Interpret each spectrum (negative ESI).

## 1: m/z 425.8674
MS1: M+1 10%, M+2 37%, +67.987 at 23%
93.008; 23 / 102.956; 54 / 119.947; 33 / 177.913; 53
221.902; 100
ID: Likely inorganic or metal-containing ion. Estimated probability 0.80. tR 21.0 min. Collision energy 25.

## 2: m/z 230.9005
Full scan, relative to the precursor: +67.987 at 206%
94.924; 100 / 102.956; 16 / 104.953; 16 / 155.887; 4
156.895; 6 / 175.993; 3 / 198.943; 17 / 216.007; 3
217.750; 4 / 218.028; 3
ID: Likely inorganic or metal-containing ion. Estimated probability 0.80. tR 21.0 min. Collision energy 25.

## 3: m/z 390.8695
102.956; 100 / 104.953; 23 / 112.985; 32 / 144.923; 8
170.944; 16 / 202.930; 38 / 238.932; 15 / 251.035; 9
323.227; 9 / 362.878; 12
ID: Likely inorganic or metal-containing ion. Estimated probability 0.65. The spectrum may be mixed. tR 21.0 min. Collision energy 25.

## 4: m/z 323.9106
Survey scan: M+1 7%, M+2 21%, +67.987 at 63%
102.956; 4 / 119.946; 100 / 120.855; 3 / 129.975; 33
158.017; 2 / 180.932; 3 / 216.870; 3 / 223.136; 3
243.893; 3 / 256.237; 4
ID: Likely inorganic or metal-containing ion. Estimated probability 0.80. tR 21.0 min. Collision energy 25.

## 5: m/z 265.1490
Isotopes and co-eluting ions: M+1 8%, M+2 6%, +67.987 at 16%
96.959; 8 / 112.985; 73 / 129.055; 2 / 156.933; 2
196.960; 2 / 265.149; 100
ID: Likely inorganic or metal-containing ion. Estimated probability 0.80. tR 21.0 min. Collision energy 25.

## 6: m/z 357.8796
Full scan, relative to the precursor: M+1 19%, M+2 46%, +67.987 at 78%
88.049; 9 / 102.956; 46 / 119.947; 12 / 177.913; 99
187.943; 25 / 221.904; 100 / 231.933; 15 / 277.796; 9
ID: Likely inorganic or metal-containing ion. Estimated probability 0.80. tR 21.1 min. Collision energy 25.

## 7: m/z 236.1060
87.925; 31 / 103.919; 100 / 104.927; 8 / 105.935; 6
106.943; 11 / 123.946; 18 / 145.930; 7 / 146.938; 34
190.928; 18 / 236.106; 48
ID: Likely inorganic or metal-containing ion. Estimated probability 0.80. The spectrum may be mixed. tR 21.1 min. Collision energy 25.

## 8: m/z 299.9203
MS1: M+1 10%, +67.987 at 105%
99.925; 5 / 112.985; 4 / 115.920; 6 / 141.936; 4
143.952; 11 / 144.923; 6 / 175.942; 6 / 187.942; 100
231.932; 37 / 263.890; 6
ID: Likely inorganic or metal-containing ion. Estimated probability 0.80. tR 21.1 min. Collision energy 25.

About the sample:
Organism: Homo sapiens
MS platform: ABI Sciex 6600 TripleTOF
Sample: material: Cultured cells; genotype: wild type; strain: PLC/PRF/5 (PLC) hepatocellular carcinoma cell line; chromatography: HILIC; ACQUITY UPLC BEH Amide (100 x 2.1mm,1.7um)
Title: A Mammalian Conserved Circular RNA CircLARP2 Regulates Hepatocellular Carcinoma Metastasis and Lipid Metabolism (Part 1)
